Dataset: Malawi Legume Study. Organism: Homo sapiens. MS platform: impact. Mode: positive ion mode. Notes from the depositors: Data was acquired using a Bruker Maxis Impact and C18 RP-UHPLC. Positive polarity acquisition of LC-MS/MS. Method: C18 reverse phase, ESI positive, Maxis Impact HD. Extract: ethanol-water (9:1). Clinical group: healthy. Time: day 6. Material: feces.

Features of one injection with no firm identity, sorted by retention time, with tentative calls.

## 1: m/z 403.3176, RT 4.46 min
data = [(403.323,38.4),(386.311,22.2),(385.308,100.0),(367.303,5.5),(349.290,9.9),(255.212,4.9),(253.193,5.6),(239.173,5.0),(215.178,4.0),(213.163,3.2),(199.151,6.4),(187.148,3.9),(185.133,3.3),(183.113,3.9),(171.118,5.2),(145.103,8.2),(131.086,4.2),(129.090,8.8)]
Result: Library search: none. Candidate ion formulas, none certain: C21H43N2O5+ (44% of fragment height). The first would be C21H42N2O5 as [M+H]+. Under C21H43N2O5+: fragment formulas: 385.308 C21H41N2O4+, 255.212 C19H27+, 171.118 C13H15+, 131.086 C10H11+. Neutral losses: H2O to 385.308.

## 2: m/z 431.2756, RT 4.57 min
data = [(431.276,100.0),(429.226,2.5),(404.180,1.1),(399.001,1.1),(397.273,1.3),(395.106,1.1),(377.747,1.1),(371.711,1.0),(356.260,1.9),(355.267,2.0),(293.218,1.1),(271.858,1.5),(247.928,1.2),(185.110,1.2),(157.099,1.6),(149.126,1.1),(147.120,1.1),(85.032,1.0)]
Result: Ion formula probably C24H40NaO5+. A better scan would help confirm this.

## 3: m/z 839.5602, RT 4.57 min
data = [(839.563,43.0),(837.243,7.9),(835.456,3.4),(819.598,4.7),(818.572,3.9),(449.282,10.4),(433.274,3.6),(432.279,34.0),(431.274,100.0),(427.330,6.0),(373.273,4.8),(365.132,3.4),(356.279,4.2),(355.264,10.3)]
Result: The ion is C48H80NaO10+. A better scan would help confirm this. (p = 0.97).
Peak assignments: 355.264 C24H35O2+; 839.563 precursor

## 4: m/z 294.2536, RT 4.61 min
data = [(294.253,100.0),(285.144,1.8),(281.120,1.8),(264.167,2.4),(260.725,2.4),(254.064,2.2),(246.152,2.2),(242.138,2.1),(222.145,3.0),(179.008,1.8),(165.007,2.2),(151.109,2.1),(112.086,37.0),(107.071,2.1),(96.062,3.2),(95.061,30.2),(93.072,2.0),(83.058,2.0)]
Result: The ion is C17H32N3O+. A better scan would help confirm this.

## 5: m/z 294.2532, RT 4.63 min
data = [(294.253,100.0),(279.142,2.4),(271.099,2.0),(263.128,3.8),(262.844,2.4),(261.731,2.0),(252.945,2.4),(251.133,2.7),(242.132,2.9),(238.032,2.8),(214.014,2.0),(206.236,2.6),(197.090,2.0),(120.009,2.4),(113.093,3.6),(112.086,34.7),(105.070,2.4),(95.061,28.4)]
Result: [M+H]+ of C17H31N3O; a weak lead is histamine-C12:0, CCCCCCCCCCCC(=O)NCCc1ncc[nH]1 or something close to it. (p = 0.56).
Candidates for C17H31N3O [M+H]+, with the chance of each: histamine-C12:0, CCCCCCCCCCCC(=O)NCCc1ncc[nH]1 20%; none of these 80%
Peak assignments: 95.061 C5H7N2+; 105.070 C8H9+; 112.086 C5H10N3+; 294.253 precursor

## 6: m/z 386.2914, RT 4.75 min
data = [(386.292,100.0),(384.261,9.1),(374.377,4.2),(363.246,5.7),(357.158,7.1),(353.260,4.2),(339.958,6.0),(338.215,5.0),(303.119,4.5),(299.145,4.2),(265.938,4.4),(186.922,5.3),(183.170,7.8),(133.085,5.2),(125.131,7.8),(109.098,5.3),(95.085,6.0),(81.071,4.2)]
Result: Ion formula probably C21H40NO5+. A better scan would help confirm this.

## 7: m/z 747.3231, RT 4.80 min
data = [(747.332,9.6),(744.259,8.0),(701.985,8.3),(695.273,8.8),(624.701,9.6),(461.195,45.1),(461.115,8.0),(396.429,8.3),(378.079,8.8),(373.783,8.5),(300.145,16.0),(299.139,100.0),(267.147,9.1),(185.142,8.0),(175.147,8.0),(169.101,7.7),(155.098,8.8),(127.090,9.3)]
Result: Ion formula probably C39H47N4O11+. (p = 0.56).
Candidates for C39H46N4O11 [M+H]+, with the chance of each: C=CC1=C(C)C(=Cc2[nH]c(Cc3[nH]c(C=C4NC(=O)C(C)=C4C=C)c(C)c3CCC(=O)OCC3OC(O)C(O)C(O)C3O)c(CCC(=O)O)c2C)NC1=O 39%; none of these 61%
Peak assignments: 169.101 C13H13+; 299.139 C17H19N2O3+; 695.273 C38H39N4O9+; 747.332 precursor

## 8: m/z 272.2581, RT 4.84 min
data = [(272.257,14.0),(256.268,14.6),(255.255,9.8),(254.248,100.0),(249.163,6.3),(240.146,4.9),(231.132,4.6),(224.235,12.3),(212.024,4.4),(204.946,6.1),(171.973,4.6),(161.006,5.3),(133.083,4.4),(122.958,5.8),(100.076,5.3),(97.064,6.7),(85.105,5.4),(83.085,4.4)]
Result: C16H34NO2+; most likely C16H33NO2 as [M+H]+. No structure assigned. (p = 0.82).
Peak assignments: 100.076 C5H10NO+; 254.248 C16H32NO+; 272.257 precursor

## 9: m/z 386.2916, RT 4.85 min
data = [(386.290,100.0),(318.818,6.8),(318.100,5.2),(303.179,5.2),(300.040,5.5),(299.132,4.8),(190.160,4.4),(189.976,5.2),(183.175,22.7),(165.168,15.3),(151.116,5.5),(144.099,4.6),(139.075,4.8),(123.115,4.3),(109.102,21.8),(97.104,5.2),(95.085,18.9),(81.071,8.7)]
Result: Ion formula probably C21H40NO5+.

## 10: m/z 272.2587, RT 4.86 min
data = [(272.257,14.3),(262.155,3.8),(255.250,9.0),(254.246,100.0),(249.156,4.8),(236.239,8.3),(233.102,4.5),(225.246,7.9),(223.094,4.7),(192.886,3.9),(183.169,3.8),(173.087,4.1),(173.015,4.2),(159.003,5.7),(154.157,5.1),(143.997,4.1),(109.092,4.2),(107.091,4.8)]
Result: The ion is C16H34NO2+.

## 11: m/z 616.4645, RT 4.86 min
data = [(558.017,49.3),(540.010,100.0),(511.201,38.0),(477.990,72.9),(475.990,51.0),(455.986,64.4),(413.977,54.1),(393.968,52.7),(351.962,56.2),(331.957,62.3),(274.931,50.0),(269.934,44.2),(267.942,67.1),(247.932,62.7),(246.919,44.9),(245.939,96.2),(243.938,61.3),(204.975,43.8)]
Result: The ion is C30H66NO11+. A better scan would help confirm this. Some main peaks are unassigned, so the spectrum may be mixed.

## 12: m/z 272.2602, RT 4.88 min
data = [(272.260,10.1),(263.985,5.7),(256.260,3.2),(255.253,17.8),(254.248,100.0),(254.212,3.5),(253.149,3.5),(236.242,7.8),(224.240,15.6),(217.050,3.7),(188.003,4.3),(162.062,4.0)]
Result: The ion is C16H34NO2+. A better scan would help confirm this. (p = 0.94).
Peak assignments: 254.248 C16H32NO+; 272.260 precursor

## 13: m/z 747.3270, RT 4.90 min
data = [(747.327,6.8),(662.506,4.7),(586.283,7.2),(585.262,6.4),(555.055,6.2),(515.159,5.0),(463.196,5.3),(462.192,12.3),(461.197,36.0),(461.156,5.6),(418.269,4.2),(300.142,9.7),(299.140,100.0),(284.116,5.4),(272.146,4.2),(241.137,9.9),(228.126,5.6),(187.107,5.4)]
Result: Ion formula probably C39H47N4O11+. A better scan would help confirm this. (p = 0.73).
Candidates for C39H46N4O11 [M+H]+, with the chance of each: C=CC1=C(C)C(=Cc2[nH]c(Cc3[nH]c(C=C4NC(=O)C(C)=C4C=C)c(C)c3CCC(=O)OCC3OC(O)C(O)C(O)C3O)c(CCC(=O)O)c2C)NC1=O 25%; C=CC1=C(C)C(=Cc2[nH]c(Cc3[nH]c(C=C4NC(=O)C(C)=C4C=C)c(C)c3CCC(=O)O)c(CCC(=O)OC3OC(CO)C(O)C(O)C3O)c2C)NC1=O 4%; none of these 71%
Peak assignments: 272.146 C8H22N3O7+; 299.140 C17H19N2O3+; 418.269 C23H36N3O4+; 461.156 C22H25N2O9+; 462.192 C27H28NO6+; 515.159 C27H23N4O7+; 585.262 C34H37N2O7+; 586.283 C35H40NO7+; 747.327 precursor

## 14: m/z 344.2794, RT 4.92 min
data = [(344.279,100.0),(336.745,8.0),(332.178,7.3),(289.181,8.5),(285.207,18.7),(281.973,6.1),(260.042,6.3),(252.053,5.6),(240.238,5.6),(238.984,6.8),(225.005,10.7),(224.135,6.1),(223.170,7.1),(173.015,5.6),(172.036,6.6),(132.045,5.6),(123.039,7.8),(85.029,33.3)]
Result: The ion is C19H38NO4+.

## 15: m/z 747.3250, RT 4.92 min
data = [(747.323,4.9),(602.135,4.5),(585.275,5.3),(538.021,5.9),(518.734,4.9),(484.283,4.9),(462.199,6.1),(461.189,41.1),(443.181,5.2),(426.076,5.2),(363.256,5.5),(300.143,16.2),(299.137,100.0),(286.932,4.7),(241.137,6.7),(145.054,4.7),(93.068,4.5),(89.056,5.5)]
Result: C39H47N4O11+; most likely C39H46N4O11 as [M+H]+. No structure assigned. Class: Tetrapyrroles and derivatives. (p = 0.74).
Candidates for C39H46N4O11 [M+H]+, with the chance of each: C=CC1=C(C)C(=Cc2[nH]c(Cc3[nH]c(C=C4NC(=O)C(C)=C4C=C)c(C)c3CCC(=O)OCC3OC(O)C(O)C(O)C3O)c(CCC(=O)O)c2C)NC1=O 39%; C=CC1=C(C)C(=Cc2[nH]c(Cc3[nH]c(C=C4NC(=O)C(C)=C4C=C)c(C)c3CCC(=O)O)c(CCC(=O)OC3OC(CO)C(O)C(O)C3O)c2C)NC1=O 12%; none of these 49%
Peak assignments: 299.137 C14H21NO6+•; 363.256 C23H31N4+; 443.181 C23H27N2O7+; 462.199 C20H32NO11+; 747.323 precursor

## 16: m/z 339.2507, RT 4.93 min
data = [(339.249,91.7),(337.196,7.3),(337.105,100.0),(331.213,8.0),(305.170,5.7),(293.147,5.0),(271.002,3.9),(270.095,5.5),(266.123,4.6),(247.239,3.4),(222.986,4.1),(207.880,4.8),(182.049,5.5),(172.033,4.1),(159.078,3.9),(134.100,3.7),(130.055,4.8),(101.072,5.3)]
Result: Ion formula probably C18H36NaO4+. A better scan would help confirm this.

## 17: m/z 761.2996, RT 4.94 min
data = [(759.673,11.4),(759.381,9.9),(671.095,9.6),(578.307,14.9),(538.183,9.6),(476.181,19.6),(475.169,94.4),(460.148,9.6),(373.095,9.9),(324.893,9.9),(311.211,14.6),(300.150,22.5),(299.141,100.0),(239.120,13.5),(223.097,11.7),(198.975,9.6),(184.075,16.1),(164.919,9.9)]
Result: C39H45N4O12+; most likely C39H44N4O12 as [M+H]+. No structure assigned. A better scan would help confirm this. (p = 0.71).
Candidates for C39H44N4O12 [M+H]+, with the chance of each: Bilirubin glucuronide, C=CC1=C(C)C(=Cc2[nH]c(Cc3[nH]c(C=C4NC(=O)C(C)=C4C=C)c(C)c3CCC(=O)O)c(CCC(=O)OC3OC(C(=O)O)C(O)C(O)C3O)c2C)NC1=O 19%; mono(glucosyluronic acid)bilirubin, C=CC1=C(C)C(=Cc2[nH]c(Cc3[nH]c(C=C4NC(=O)C(C)=C4C=C)c(C)c3CCC(=O)OC3OC(C(=O)O)C(O)C(O)C3O)c(CCC(=O)O)c2C)NC1=O 11%; C=CC1=C(C)C(=Cc2[nH]c(Cc3[nH]c(C=C4NC(=O)C(C)=C4C=C)c(C)c3CCC(=O)O)c(CCC(=O)OC3C(O)OC(C(=O)O)C(O)C3O)c2C)NC1=O 5%; C=CC1=C(C)C(=Cc2[nH]c(Cc3[nH]c(C=C4NC(=O)C(C)=C4C=C)c(C)c3CCC(=O)OC3C(O)C(O)OC(C(=O)O)C3O)c(CCC(=O)O)c2C)NC1=O 3%; none of these 62%
Peak assignments: 184.075 C12H10NO+; 299.141 C20H17N3+•; 300.150 C20H18N3+; 311.211 C20H27N2O+; 373.095 C20H13N4O4+; 476.181 C26H26N3O6+; 538.183 C27H28N3O9+

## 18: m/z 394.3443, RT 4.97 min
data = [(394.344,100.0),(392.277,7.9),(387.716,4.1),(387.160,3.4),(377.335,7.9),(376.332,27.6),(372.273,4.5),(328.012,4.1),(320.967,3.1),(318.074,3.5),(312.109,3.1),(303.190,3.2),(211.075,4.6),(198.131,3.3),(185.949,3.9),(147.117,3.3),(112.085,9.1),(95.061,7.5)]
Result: The ion is C23H44N3O2+. A better scan would help confirm this.

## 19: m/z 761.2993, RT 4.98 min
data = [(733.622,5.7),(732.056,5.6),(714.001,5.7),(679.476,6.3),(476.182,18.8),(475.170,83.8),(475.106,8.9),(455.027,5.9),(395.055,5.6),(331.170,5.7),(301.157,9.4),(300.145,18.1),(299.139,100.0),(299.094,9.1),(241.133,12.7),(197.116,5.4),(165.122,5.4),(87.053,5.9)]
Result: Ion formula probably C39H45N4O12+. A better scan would help confirm this. (p = 0.76).
Candidates for C39H44N4O12 [M+H]+, with the chance of each: Bilirubin glucuronide, C=CC1=C(C)C(=Cc2[nH]c(Cc3[nH]c(C=C4NC(=O)C(C)=C4C=C)c(C)c3CCC(=O)O)c(CCC(=O)OC3OC(C(=O)O)C(O)C(O)C3O)c2C)NC1=O 17%; mono(glucosyluronic acid)bilirubin, C=CC1=C(C)C(=Cc2[nH]c(Cc3[nH]c(C=C4NC(=O)C(C)=C4C=C)c(C)c3CCC(=O)OC3OC(C(=O)O)C(O)C(O)C3O)c(CCC(=O)O)c2C)NC1=O 10%; C=CC1=C(C)C(=Cc2[nH]c(Cc3[nH]c(C=C4NC(=O)C(C)=C4C=C)c(C)c3CCC(=O)O)c(CCC(=O)OC3C(O)OC(C(=O)O)C(O)C3O)c2C)NC1=O 5%; none of these 68%
Peak assignments: 241.133 C15H17N2O+; 299.094 C18H11N4O+; 299.139 C17H19N2O3+; 301.157 C17H21N2O3+; 455.027 C21H11O12+; 476.182 C26H26N3O6+

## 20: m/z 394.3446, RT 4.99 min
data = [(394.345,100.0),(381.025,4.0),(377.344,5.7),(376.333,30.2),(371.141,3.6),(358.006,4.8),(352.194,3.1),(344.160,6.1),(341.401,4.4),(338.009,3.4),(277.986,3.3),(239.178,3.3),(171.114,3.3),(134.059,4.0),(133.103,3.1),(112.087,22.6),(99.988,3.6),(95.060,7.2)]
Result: C23H44N3O2+; most likely C23H43N3O2 as [M+H]+. No structure assigned. A better scan would help confirm this. (p = 0.74).
Peak assignments: 95.060 C5H7N2+; 112.087 C5H10N3+; 134.059 C8H8NO+; 171.114 C8H15N2O2+; 376.333 C23H42N3O+; 394.345 precursor

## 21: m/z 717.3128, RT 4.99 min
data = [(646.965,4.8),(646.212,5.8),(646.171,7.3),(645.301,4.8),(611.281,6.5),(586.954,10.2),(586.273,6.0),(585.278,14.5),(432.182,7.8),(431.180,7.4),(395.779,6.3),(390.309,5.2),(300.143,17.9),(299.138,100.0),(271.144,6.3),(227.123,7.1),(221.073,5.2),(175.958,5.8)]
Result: Ion formula probably C38H45N4O10+. (p = 0.58).
Candidates for C38H44N4O10 [M+H]+, with the chance of each: C=CC1=C(C)C(=Cc2[nH]c(Cc3[nH]c(C=C4NC(=O)C(C)=C4C=C)c(C)c3CCC(=O)O)c(CCC(=O)OC3OCC(O)C(O)C3O)c2C)NC1=O 39%; none of these 61%
Peak assignments: 227.123 C7H19N2O6+; 271.144 C16H19N2O2+; 299.138 C14H21NO6+•; 432.182 C26H26NO5+; 586.273 C37H36N3O4+

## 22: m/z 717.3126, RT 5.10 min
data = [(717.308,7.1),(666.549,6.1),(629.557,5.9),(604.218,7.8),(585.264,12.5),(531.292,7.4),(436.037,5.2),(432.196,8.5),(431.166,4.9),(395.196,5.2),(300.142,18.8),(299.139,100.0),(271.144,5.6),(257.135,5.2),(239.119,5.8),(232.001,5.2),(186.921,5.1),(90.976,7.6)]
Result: Ion formula probably C38H45N4O10+. A better scan would help confirm this. (p = 0.69).
Candidates for C38H44N4O10 [M+H]+, with the chance of each: C=CC1=C(C)C(=Cc2[nH]c(Cc3[nH]c(C=C4NC(=O)C(C)=C4C=C)c(C)c3CCC(=O)O)c(CCC(=O)OC3OCC(O)C(O)C3O)c2C)NC1=O 25%; none of these 75%
Peak assignments: 239.119 C15H15N2O+; 257.135 C8H21N2O7+; 271.144 C16H19N2O2+; 299.139 C17H19N2O3+; 395.196 C23H27N2O4+; 585.264 C37H35N3O4+•; 604.218 C33H34NO10+; 717.308 precursor

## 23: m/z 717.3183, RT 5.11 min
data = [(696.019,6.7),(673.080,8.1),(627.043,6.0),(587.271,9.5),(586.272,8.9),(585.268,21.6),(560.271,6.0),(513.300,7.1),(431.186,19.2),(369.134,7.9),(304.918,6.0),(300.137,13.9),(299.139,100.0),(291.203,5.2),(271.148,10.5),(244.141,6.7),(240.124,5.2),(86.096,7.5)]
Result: Ion formula probably C38H45N4O10+. A better scan would help confirm this. (p = 0.62).
Candidates for C38H44N4O10 [M+H]+, with the chance of each: C=CC1=C(C)C(=Cc2[nH]c(Cc3[nH]c(C=C4NC(=O)C(C)=C4C=C)c(C)c3CCC(=O)O)c(CCC(=O)OC3OCC(O)C(O)C3O)c2C)NC1=O 21%; none of these 79%
Peak assignments: 86.096 C5H12N+; 240.124 C12H18NO4+; 271.148 C21H19+; 291.203 C12H27N4O4+; 299.139 C17H19N2O3+; 585.268 C32H41O10+; 587.271 C29H39N4O9+

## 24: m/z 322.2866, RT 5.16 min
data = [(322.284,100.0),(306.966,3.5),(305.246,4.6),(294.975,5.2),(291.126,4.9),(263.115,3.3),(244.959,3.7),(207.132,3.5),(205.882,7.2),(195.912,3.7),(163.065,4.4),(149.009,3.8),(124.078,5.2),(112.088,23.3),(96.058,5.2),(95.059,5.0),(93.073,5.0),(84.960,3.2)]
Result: The ion is C19H36N3O+. A better scan would help confirm this.

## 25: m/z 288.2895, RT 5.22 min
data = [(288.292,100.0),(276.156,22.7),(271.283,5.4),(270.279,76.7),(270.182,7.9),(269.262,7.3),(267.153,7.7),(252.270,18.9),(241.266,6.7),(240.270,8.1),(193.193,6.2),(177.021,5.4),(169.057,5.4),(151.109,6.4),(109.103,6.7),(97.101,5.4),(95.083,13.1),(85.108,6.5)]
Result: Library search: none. Candidate ion formulas, none certain: C17H38NO2+ (30% of fragment height). The first would be C17H37NO2 as [M+H]+. Under C17H38NO2+: assigned ions: 270.279 C17H36NO+, 252.270 C17H34N+, 240.270 C16H34N+, 97.101 C7H13+. Neutral losses: H2O to 270.279.
